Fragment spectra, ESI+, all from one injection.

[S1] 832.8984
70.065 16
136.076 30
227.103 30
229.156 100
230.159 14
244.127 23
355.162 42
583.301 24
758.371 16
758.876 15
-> By mass alone: 136.076 C8H10NO+, 70.065 C4H8N+. Possible markers: 136.076 (tyrosine immonium), 70.065 (proline immonium). No confident formula. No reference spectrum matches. Elutes at 234 s.

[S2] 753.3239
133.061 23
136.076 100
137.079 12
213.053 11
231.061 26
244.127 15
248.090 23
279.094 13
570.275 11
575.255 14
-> By mass alone: 136.076 C8H10NO+. Possible markers: 136.076 (tyrosine immonium). No confident formula. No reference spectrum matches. Elutes at 235 s.

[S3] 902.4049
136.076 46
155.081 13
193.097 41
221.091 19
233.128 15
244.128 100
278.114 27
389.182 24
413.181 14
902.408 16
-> Best ion formula, uncertain: C44H56N9O12+. Elutes at 237 s.
Assigned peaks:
- 136.076 = C8H10NO+
- 155.081 = C7H11N2O2+
- 193.097 = C10H13N2O2+
- 221.091 = C9H11N5O2+•
- 233.128 = C13H17N2O2+
- 278.114 = C13H16N3O4+
- 902.408 = C44H56N9O12+ (precursor)

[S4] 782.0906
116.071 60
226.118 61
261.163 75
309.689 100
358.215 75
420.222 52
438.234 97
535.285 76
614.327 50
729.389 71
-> By mass alone: 116.071 C5H10NO2+. No confident formula. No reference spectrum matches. Elutes at 238 s.

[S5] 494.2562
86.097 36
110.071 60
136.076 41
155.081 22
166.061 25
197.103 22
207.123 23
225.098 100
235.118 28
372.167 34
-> By mass alone: 166.061 C7H8N3O2+, 136.076 C8H10NO+, 86.097 C5H12N+. Possible markers: 136.076 (tyrosine immonium), 86.097 (leucine or isoleucine immonium). No confident formula. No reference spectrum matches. Elutes at 241 s.

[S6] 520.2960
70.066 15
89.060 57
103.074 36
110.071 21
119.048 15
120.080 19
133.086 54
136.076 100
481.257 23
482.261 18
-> By mass alone: 136.076 C8H10NO+, 133.086 C6H13O3+, 89.060 C4H9O2+. Possible markers: 136.076 (tyrosine immonium), 133.086 (polyethylene glycol unit), 89.060 (polyethylene glycol unit). No confident formula. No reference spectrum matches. Elutes at 242 s.

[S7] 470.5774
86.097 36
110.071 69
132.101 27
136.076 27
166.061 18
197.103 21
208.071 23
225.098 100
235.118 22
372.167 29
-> By mass alone: 136.076 C8H10NO+, 110.071 C5H8N3+, 86.097 C5H12N+. Possible markers: 136.076 (tyrosine immonium), 110.071 (histidine immonium), 86.097 (leucine or isoleucine immonium). No confident formula. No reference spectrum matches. Elutes at 243 s.

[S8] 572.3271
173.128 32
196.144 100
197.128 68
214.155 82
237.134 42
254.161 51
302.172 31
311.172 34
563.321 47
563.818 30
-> No confident formula. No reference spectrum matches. Elutes at 243 s.

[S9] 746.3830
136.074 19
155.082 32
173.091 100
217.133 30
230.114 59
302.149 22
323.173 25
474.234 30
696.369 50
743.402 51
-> By mass alone: 155.082 C7H11N2O2+. No confident formula. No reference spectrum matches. Elutes at 244 s.

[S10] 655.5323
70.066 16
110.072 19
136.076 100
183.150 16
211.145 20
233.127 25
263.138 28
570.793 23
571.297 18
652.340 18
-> By mass alone: 136.076 C8H10NO+, 110.072 C5H8N3+. Possible markers: 136.076 (tyrosine immonium), 110.072 (histidine immonium). No confident formula. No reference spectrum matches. Elutes at 244 s.

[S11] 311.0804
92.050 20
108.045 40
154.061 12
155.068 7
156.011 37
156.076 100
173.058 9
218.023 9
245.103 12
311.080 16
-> Likely Sulfadimethoxine, COc1cc(NS(=O)(=O)c2ccc(N)cc2)nc(OC)n1 (C12H14N4O4S, [M+H]+). Likely class: Benzene and substituted derivatives. Elutes at 245 s.
Ranked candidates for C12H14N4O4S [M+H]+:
- Sulfadimethoxine, COc1cc(NS(=O)(=O)c2ccc(N)cc2)nc(OC)n1 (0.79)
- sulphamoprine, COc1cc(OC)nc(NS(=O)(=O)c2ccc(N)cc2)n1 (0.09)
- Sulfadoxine, COc1ncnc(NS(=O)(=O)c2ccc(N)cc2)c1OC (0.05)
- none of these (0.07)
Assigned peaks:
- 92.050 = C6H6N+
- 108.045 = C6H6NO+
- 154.061 = C6H8N3O2+
- 156.011 = C6H6NO2S+
- 156.076 = C6H10N3O2+
- 218.023 = C6H8N3O4S+ (C6H7N lost)
- 245.103 = C12H13N4O2+ (H2O2S lost)
- 311.080 = C12H15N4O4S+ (precursor)

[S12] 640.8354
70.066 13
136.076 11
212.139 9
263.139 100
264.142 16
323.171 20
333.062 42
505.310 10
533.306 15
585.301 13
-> By mass alone: 136.076 C8H10NO+, 70.066 C4H8N+. No confident formula. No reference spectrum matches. Elutes at 245 s.

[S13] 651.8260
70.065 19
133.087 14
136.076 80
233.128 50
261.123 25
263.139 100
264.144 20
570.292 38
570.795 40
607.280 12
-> By mass alone: 136.076 C8H10NO+, 133.087 C6H13O3+, 70.065 C4H8N+. Possible markers: 136.076 (tyrosine immonium), 70.065 (proline immonium). No confident formula. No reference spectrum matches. Elutes at 246 s.

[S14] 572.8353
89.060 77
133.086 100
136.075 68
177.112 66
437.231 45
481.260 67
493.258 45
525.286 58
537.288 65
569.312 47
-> By mass alone: 133.086 C6H13O3+, 89.060 C4H9O2+. Possible markers: 133.086 (polyethylene glycol unit), 89.060 (polyethylene glycol unit). No confident formula. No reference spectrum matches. Elutes at 247 s.

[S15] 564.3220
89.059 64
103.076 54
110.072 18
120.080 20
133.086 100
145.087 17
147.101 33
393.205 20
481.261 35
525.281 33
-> Best ion formula, uncertain: C27H50NO9S+. The call may need more than this one scan. Elutes at 247 s.
Assigned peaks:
- 89.059 = C4H9O2+
- 103.076 = C5H11O2+
- 133.086 = C6H13O3+
- 145.087 = C7H13O3+

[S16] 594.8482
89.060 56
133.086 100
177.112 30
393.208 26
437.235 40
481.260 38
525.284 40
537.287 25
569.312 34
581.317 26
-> By mass alone: 133.086 C6H13O3+, 89.060 C4H9O2+. Possible markers: 133.086 (polyethylene glycol unit), 89.060 (polyethylene glycol unit). No confident formula. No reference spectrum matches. Elutes at 248 s.

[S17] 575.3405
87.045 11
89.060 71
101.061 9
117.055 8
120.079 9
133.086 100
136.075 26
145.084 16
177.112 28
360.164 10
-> By mass alone: 117.055 C5H9O3+, 89.060 C4H9O2+. Possible markers: 89.060 (polyethylene glycol unit). No confident formula. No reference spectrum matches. Elutes at 249 s.

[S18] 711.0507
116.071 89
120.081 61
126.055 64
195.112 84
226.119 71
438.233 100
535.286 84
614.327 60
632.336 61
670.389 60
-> By mass alone: 120.081 C8H10N+, 116.071 C5H10NO2+. Possible markers: 120.081 (phenylalanine immonium). No confident formula. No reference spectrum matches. Elutes at 249 s.

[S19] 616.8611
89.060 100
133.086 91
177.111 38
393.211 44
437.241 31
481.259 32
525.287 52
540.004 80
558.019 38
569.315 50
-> By mass alone: 133.086 C6H13O3+, 89.060 C4H9O2+. Possible markers: 133.086 (polyethylene glycol unit), 89.060 (polyethylene glycol unit). No confident formula. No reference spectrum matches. Elutes at 251 s.

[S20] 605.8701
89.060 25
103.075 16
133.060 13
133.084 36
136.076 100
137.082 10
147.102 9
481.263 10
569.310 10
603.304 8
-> By mass alone: 147.102 C7H15O3+, 136.076 C8H10NO+, 103.075 C5H11O2+, 89.060 C4H9O2+. Possible markers: 136.076 (tyrosine immonium), 89.060 (polyethylene glycol unit). No confident formula. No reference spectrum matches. Elutes at 252 s.

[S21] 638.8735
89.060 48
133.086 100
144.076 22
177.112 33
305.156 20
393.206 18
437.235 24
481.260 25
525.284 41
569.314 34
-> By mass alone: 133.086 C6H13O3+, 89.060 C4H9O2+. Possible markers: 133.086 (polyethylene glycol unit), 89.060 (polyethylene glycol unit). No confident formula. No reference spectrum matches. Elutes at 253 s.

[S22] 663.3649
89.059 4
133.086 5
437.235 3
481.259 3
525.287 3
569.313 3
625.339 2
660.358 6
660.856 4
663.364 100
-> By mass alone: 133.086 C6H13O3+. Possible markers: 133.086 (polyethylene glycol unit). No confident formula. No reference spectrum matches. Elutes at 254 s.

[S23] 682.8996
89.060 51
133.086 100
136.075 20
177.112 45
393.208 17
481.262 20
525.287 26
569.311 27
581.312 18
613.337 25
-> By mass alone: 133.086 C6H13O3+, 89.060 C4H9O2+. Possible markers: 133.086 (polyethylene glycol unit), 89.060 (polyethylene glycol unit). No confident formula. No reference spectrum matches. Elutes at 256 s.

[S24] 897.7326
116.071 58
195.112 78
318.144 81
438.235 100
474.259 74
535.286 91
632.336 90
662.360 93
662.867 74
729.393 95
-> By mass alone: 116.071 C5H10NO2+. No confident formula. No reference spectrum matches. Elutes at 257 s.

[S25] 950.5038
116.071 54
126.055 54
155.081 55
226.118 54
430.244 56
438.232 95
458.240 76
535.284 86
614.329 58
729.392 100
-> By mass alone: 126.055 C6H8NO2+, 116.071 C5H10NO2+. No confident formula. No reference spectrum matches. Elutes at 259 s.

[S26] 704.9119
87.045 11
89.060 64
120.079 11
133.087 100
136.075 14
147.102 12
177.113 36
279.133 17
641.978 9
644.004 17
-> By mass alone: 147.102 C7H15O3+, 133.087 C6H13O3+, 89.060 C4H9O2+. Possible markers: 133.087 (polyethylene glycol unit), 89.060 (polyethylene glycol unit). No confident formula. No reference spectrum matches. Elutes at 260 s.

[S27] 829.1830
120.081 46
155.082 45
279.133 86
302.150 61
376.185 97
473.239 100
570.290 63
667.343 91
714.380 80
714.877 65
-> By mass alone: 155.082 C7H11N2O2+, 120.081 C8H10N+. Possible markers: 120.081 (phenylalanine immonium). No confident formula. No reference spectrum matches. Elutes at 262 s.

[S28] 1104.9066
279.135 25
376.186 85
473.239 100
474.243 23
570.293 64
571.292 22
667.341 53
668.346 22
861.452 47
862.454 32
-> No confident formula. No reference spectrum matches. Elutes at 263 s.

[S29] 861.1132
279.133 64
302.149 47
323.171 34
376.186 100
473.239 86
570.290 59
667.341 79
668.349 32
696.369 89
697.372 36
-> No confident formula. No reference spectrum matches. Elutes at 271 s.

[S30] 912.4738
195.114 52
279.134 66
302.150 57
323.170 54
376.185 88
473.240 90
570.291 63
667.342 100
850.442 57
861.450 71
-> No confident formula. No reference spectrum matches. Elutes at 271 s.

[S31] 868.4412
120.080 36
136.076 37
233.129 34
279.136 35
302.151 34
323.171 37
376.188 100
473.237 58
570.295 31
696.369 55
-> By mass alone: 136.076 C8H10NO+. Possible markers: 136.076 (tyrosine immonium). No confident formula. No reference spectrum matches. Elutes at 271 s.

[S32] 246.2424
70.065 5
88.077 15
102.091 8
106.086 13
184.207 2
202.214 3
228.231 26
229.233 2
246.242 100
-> Ion formula C14H32NO2+; adduct and structure open. Likely class: Fatty Acyls. Elutes at 281 s.
Assigned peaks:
- 184.207 = C12H26N+ (C2H6O2 lost)
- 246.242 = C14H32NO2+ (precursor)

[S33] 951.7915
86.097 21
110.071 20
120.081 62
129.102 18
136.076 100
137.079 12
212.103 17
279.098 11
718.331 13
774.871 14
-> By mass alone: 136.076 C8H10NO+, 120.081 C8H10N+, 110.071 C5H8N3+, 86.097 C5H12N+. Possible markers: 136.076 (tyrosine immonium), 120.081 (phenylalanine immonium), 110.071 (histidine immonium). No confident formula. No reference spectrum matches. Elutes at 284 s.

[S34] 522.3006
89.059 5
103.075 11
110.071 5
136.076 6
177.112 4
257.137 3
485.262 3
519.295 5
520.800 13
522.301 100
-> By mass alone: 136.076 C8H10NO+, 110.071 C5H8N3+. Possible markers: 136.076 (tyrosine immonium), 110.071 (histidine immonium). No confident formula. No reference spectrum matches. Elutes at 286 s.

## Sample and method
Source: Homo sapiens
MS platform: maXis
Time: time point 6
Extract: methanol
Material: saliva
Dataset: SEED - Saliva Metabolomics
Tags: SEED, Saliva
Accession: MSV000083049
